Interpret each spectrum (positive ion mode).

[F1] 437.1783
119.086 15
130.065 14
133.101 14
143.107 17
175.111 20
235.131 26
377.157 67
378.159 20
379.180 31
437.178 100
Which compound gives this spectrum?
Tentative composition C20H30NaO9+. Estimated probability 0.61. Retention time: 2.9 min.
Peaks: 119.086 C9H11+; 133.101 C10H13+; 143.107 C8H15O2+; 175.111 C12H15O+; 377.157 C18H26NaO7+ (loss of C2H4O2); 437.178 precursor

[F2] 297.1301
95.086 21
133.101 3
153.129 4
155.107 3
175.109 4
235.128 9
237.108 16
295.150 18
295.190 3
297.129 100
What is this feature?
The ion is C13H22NaO6+. A better scan would help confirm this. Retention time: 2.9 min.

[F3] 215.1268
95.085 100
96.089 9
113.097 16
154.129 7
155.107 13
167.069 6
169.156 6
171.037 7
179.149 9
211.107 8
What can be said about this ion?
The ion is C11H19O4+. A better scan would help confirm this. Estimated probability 0.96. Retention time: 3.0 min.
Peaks: 95.085 C7H11+; 155.107 C9H15O2+ (loss of C2H4O2); 167.069 C9H11O3+ (loss of C2H8O)

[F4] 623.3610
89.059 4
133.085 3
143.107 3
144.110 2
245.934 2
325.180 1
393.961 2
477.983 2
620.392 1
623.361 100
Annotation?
Tentative composition C30H55O13+. A better scan would help confirm this. Retention time: 3.0 min.

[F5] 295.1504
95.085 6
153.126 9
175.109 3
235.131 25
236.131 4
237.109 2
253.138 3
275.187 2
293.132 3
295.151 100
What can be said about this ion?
Tentative composition C14H24NaO5+. Estimated probability 0.57. Retention time: 3.0 min.
Peaks: 95.085 C7H11+; 153.126 C10H17O+; 175.109 C10H16NaO+; 235.131 C12H20NaO3+ (loss of C2H4O2); 237.109 C11H18NaO4+ (loss of C3H6O); 295.151 precursor

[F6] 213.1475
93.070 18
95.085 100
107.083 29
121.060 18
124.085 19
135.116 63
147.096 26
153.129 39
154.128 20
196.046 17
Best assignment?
Tentative composition C12H21O3+. A better scan would help confirm this. Some main peaks are unassigned, so the spectrum may be mixed. Retention time: 3.0 min.

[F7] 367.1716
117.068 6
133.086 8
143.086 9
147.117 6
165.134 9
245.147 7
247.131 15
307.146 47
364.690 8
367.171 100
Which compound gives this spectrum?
Tentative composition C17H28NaO7+. A better scan would help confirm this. Retention time: 3.0 min.

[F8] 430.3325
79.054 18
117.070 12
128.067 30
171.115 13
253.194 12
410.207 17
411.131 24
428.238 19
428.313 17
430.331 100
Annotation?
Tentative composition C27H44NO3+. Retention time: 3.0 min.

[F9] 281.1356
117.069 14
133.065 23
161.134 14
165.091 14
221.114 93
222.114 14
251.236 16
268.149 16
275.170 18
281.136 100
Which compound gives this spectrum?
Tentative composition C13H22NaO5+. Retention time: 3.0 min.

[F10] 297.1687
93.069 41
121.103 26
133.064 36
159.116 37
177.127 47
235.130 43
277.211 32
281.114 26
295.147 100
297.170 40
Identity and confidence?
Tentative composition C16H25O5+. Some main peaks are unassigned, so the spectrum may be mixed. Retention time: 3.1 min.

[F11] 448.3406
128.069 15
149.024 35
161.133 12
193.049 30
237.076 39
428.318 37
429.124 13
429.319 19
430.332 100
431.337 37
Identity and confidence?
Tentative composition C27H46NO4+. Likely class: Steroids and steroid derivatives. Estimated probability 0.65. Retention time: 3.1 min.
Peaks: 149.024 C8H5O3+; 161.133 C12H17+; 193.049 C10H9O4+; 430.332 C27H44NO3+ (loss of H2O)

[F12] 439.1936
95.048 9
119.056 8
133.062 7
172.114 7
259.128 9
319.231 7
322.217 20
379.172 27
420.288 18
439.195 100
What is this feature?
Tentative composition C20H32NaO9+. A better scan would help confirm this. Retention time: 3.1 min.

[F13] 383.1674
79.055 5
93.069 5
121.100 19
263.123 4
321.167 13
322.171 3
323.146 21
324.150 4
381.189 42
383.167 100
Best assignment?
Ion C17H28NaO8+, likely [M+Na]+ of C17H28O8; structure open. Likely class: Carboxylic acids and derivatives. Estimated probability 0.98. Retention time: 3.1 min.
Peaks: 93.069 C7H9+; 121.100 C9H13+; 321.167 C16H26NaO5+ (loss of CH2O3); 323.146 C15H24NaO6+ (loss of C2H4O2); 383.167 precursor
Chance of each structure for C17H28O8 [M+Na]+: 4,6,8-triacetyloxynonan-2-yl acetate, CC(=O)OC(C)CC(CC(CC(C)OC(C)=O)OC(C)=O)OC(C)=O: 25%; [5-acetyloxy-3,3-bis(2-acetyloxyethyl)pentyl] acetate, CC(=O)OCCC(CCOC(C)=O)(CCOC(C)=O)CCOC(C)=O: 23%; [(2R,3R,4R,5S)-3,4,5-triacetyloxynonan-2-yl] acetate, CCCCC(OC(C)=O)C(OC(C)=O)C(OC(C)=O)C(C)OC(C)=O: 8%; not listed: 44%

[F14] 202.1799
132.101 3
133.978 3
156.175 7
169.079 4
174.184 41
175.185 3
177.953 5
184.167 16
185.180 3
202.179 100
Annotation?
Ion C11H24NO2+, likely [M+H]+ of C11H23NO2; structure open. A better scan would help confirm this. Estimated probability 0.88. Retention time: 3.1 min.
Peaks: 132.101 C6H14NO2+ (loss of C5H10); 156.175 C10H22N+ (loss of CH2O2); 174.184 C10H24NO+ (loss of CO); 202.179 precursor

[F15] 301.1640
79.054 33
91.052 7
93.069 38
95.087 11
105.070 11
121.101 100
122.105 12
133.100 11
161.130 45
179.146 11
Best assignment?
Ion C15H25O6+, likely [M+H]+ of C15H24O6; structure open. Estimated probability 0.86. Retention time: 3.1 min.
Peaks: 79.054 C6H7+; 93.069 C7H9+; 105.070 C8H9+; 121.101 C9H13+; 133.100 C10H13+

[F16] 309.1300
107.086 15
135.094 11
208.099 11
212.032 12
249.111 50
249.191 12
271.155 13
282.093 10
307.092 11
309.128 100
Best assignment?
Tentative composition C14H22NaO6+. Retention time: 3.1 min.

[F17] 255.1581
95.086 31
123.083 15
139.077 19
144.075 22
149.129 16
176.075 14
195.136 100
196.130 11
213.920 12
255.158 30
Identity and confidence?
The ion is C14H23O4+. A better scan would help confirm this. Retention time: 3.1 min.

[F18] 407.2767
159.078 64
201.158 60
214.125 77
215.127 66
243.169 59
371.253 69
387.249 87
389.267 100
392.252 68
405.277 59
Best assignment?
Tentative composition C24H39O5+. A better scan would help confirm this. Some main peaks are unassigned, so the spectrum may be mixed. Retention time: 3.1 min.

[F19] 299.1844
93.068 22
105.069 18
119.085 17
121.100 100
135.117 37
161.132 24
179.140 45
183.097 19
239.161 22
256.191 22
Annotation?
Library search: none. No confident formula. By mass alone: 161.132 C12H17+, 135.117 C10H15+, 121.100 C9H13+, 119.085 C9H11+, 105.069 C8H9+. Retention time: 3.2 min.

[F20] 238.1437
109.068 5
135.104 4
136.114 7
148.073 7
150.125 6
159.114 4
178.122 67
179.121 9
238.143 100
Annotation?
Ion C13H20NO3+, likely [M+H]+ of C13H19NO3; structure open. A better scan would help confirm this. Estimated probability 0.79. Retention time: 3.2 min.
Peaks: 178.122 C11H16NO+ (loss of C2H4O2); 238.143 precursor

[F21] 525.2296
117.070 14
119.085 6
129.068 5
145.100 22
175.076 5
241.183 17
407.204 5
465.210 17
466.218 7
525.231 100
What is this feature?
Tentative composition C24H38NaO11+. A better scan would help confirm this. Estimated probability 0.81. Retention time: 3.2 min.
Peaks: 117.070 C9H9+; 119.085 C9H11+; 465.210 C22H34NaO9+ (loss of C2H4O2)

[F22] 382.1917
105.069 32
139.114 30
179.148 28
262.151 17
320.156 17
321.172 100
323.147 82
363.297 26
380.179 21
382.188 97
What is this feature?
The ion is C18H30NaO7+. What was isolated is the M+1 isotope of that ion. Retention time: 3.2 min.

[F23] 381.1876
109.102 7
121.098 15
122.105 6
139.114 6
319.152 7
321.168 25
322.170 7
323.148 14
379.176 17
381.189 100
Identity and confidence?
Tentative composition C18H30NaO7+. Retention time: 3.2 min.

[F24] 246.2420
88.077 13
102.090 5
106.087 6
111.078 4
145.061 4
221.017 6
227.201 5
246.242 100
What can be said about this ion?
The ion is C14H32NO2+. Retention time: 3.2 min.

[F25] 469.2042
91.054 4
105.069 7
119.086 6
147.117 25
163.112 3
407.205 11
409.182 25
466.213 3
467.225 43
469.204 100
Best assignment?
Ion C21H34NaO10+, likely [M+Na]+ of C21H34O10; structure open. Another ion of the same compound would help confirm this. Estimated probability 0.86. Retention time: 3.2 min.
Peaks: 91.054 C7H7+; 105.069 C8H9+; 119.086 C9H11+; 147.117 C11H15+; 163.112 C11H15O+; 407.205 C20H32NaO7+ (loss of CH2O3); 409.182 C19H30NaO8+ (loss of C2H4O2); 469.204 precursor

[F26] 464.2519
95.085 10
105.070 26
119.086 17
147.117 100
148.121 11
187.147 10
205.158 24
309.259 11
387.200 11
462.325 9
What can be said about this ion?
Ion C21H38NO10+, likely [M+NH4]+ of C21H34O10; structure open. Estimated probability 0.89. Retention time: 3.2 min.
Peaks: 95.085 C7H11+; 105.070 C8H9+; 119.086 C9H11+; 147.117 C11H15+; 187.147 C14H19+; 205.158 C14H21O+; 387.200 C19H31O8+ (loss of C2H7NO2)

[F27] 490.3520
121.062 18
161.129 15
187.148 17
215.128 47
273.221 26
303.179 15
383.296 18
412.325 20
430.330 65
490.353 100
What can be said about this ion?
Tentative composition C29H48NO5+. Likely class: Steroids and steroid derivatives. Estimated probability 0.65. Retention time: 3.3 min.
Peaks: 187.148 C14H19+; 215.128 C11H19O4+; 273.221 C19H29O+; 383.296 C26H39O2+; 430.330 C27H44NO3+ (loss of C2H4O2); 490.353 precursor
Chance of each structure for C29H47NO5 [M+H]+: CC(=O)OC1CC2C3CCC4C(=O)C(O)CCC4(C)C3CCC2(C)C1C(C)C1NCC(C)CC1O: 14%; not listed: 86%

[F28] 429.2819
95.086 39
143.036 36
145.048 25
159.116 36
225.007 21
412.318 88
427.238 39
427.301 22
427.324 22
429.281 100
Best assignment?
Tentative composition C21H42NaO7+. Another ion of the same compound would help confirm this. Some main peaks are unassigned, so the spectrum may be mixed. Retention time: 3.3 min.

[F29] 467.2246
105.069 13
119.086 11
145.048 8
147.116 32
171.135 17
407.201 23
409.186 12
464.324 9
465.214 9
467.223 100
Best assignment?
Ion C22H36NaO9+, likely [M+Na]+ of C22H36O9; structure open. A better scan would help confirm this. Estimated probability 0.77. Retention time: 3.3 min.
Peaks: 105.069 C8H9+; 119.086 C9H11+; 145.048 C6H9O4+; 147.116 C11H15+; 407.201 C20H32NaO7+ (loss of C2H4O2); 467.223 precursor

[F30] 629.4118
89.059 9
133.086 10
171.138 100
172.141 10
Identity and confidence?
[M+H]+ of C30H60O13; best candidate, uncertain: CCCCCCCC(=O)OCCOCCOCCOCCOCCOCCOCCOCCOCCOCCOCCO. Likely class: Fatty Acyls. Estimated probability 0.68. Retention time: 3.4 min.
Peaks: 89.059 C4H9O2+; 133.086 C6H13O3+; 171.138 C10H19O2+
Chance of each structure for C30H60O13 [M+H]+: CCCCCCCC(=O)OCCOCCOCCOCCOCCOCCOCCOCCOCCOCCOCCO: 68%; CCCCC(CC)C(=O)OCCOCCOCCOCCOCCOCCOCCOCCOCCOCCOCCO: 7%; not listed: 25%

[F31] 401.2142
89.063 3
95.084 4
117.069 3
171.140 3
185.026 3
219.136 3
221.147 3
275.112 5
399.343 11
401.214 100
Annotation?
The ion is C18H34NaO8+. A better scan would help confirm this. Retention time: 3.4 min.

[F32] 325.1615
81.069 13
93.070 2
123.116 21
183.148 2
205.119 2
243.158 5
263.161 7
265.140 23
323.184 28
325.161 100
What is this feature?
Tentative composition C15H26NaO6+. A better scan would help confirm this. Retention time: 3.4 min.

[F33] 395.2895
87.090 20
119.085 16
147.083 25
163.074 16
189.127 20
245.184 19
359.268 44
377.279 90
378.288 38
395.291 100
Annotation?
Tentative composition C22H39N2O4+. Estimated probability 0.59. Retention time: 3.4 min.
Peaks: 119.085 C9H11+; 163.074 C10H11O2+; 189.127 C13H17O+; 359.268 C22H35N2O2+ (loss of 2 H2O); 377.279 C22H37N2O3+ (loss of H2O); 378.288 C22H38N2O3+•; 395.291 precursor

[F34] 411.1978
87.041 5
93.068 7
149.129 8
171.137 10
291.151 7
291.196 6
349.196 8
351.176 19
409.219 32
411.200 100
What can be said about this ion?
Tentative composition C19H32NaO8+. Estimated probability 0.58. Retention time: 3.5 min.
Peaks: 171.137 C10H19O2+; 291.196 C18H27O3+; 349.196 C18H30NaO5+ (loss of CH2O3); 351.176 C17H28NaO6+ (loss of C2H4O2); 411.200 precursor

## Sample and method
Species: Homo sapiens
MS platform: maXis
Study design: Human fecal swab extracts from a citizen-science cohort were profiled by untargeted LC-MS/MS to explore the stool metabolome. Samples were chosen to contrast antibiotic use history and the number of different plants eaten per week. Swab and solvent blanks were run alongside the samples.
Material: feces (swab extract)
Extract: 90% ethanol
Data set: AMG 500 09202016
